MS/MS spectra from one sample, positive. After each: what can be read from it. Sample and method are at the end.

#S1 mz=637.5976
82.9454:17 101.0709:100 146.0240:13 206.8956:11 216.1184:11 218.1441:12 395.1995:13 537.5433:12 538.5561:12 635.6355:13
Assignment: Low-mass fragments fit 101.0709 C4H9N2O+. RT 14.2 min.

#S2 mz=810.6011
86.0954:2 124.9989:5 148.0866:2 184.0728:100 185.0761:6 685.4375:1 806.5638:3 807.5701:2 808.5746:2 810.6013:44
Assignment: Best ion formula, uncertain: C44H86NNaO8P+. Class: Glycerophospholipids. This ion alone may not settle the call. Estimated probability 0.88. RT 14.4 min.

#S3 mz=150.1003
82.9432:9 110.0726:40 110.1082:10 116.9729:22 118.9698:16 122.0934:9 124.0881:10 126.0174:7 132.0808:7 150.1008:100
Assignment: Unassigned. RT 14.3 min.

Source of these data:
Organism: Homo sapiens
Instrument: maXis 4G
Preparation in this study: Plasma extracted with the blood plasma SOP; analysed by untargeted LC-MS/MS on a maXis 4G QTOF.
Clinical group: liver cirrhosis
Material: blood plasma
Dataset: Nobel twin study blood plasma
Tags: blood, serum, twins, NAFLD, Cirrhosis
Repository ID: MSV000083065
